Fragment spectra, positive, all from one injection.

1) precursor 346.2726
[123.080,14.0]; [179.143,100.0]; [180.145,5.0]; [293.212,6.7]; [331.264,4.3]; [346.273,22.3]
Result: Tentative composition C20H37NNaO2+. Another ion of the same compound would help confirm this. Observed at 490 s.

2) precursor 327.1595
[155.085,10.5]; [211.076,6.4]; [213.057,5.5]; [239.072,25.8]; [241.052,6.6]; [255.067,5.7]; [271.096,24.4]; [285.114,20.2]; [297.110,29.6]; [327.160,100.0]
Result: Tentative composition C20H23O4+. A better scan would help confirm this. Observed at 492 s.

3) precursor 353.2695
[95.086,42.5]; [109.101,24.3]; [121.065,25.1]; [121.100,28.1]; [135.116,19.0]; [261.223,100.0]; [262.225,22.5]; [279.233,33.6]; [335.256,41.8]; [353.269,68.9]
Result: The ion is C21H37O4+. Observed at 486 s.

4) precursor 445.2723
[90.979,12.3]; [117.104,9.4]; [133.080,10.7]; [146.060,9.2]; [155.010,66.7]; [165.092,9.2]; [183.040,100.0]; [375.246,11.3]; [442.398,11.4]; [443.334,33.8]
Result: Tentative composition C22H41N2O5S+. A better scan would help confirm this. Observed at 489 s.

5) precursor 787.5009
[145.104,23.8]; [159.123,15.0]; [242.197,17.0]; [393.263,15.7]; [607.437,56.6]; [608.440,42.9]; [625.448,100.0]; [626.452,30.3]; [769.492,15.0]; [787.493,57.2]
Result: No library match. Formula: undetermined. Losses from the precursor: H2O to 769.492, C6H10O5 to 625.448, C6H12O6 to 607.437. Observed at 472 s.

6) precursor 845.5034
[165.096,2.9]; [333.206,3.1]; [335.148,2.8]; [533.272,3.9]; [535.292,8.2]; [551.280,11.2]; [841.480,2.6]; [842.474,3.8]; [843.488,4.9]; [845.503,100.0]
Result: Tentative composition C45H74NaO13+. Observed at 472 s.

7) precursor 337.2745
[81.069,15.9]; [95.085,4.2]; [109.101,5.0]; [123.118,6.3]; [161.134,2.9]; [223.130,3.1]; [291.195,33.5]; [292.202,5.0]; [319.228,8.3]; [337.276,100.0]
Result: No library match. Formula: undetermined. Low-mass fragments fit 109.101 C8H13+, 81.069 C6H9+. Observed at 489 s.

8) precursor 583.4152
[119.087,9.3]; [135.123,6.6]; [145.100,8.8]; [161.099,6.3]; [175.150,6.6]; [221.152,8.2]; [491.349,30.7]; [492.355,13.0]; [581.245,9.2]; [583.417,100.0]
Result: Tentative composition C40H55O3+. Observed at 496 s.

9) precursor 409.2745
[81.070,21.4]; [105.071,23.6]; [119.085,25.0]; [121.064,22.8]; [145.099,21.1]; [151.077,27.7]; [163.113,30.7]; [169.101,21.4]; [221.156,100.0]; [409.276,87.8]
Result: Ion C27H37O3+, likely [M+H]+ of C27H36O3; structure open. Observed at 494 s.

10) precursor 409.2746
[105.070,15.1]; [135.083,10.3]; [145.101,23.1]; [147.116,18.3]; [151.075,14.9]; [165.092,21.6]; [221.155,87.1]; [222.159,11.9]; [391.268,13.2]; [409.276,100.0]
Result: The ion is C27H37O3+. A better scan would help confirm this. Observed at 493 s.

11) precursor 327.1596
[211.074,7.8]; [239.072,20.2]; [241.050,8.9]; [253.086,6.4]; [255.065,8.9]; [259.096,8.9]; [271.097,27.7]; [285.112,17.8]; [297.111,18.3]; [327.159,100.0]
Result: Assigned ions: 285.112 C17H17O4+, 271.097 C16H15O4+, 255.065 C15H11O4+, 253.086 C16H13O3+, 241.050 C14H9O4+. Ion C20H23O4+, likely [M+H]+ of C20H22O4; structure open. Observed at 493 s.

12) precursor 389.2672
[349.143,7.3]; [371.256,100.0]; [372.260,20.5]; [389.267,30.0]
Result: Ion C22H38NaO4+, likely [M+Na]+ of C22H38O4; structure open. Observed at 490 s.

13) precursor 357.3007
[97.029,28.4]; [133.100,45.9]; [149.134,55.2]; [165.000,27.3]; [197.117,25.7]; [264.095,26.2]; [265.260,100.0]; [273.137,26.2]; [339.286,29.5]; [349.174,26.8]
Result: Tentative composition C21H41O4+. Observed at 474 s.

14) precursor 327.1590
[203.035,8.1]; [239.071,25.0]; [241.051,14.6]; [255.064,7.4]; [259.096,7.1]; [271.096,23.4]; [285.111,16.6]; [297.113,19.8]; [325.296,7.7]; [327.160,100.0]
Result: The ion is C20H23O4+. A better scan would help confirm this. Observed at 488 s.

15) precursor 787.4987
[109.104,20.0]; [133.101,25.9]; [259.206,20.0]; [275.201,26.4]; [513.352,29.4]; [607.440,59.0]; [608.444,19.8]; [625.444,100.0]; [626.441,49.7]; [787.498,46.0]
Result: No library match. Formula: undetermined. Losses from the precursor: C6H10O5 to 625.444. Low-mass fragments fit 133.101 C10H13+. Observed at 475 s.

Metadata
Species: Citrus sinensis
Instrument: maXis 4G
Preparation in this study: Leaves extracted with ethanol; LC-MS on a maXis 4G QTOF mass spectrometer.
Material: leaf
Method: maXis 4G LC-MS
Extract: ethanol
Study: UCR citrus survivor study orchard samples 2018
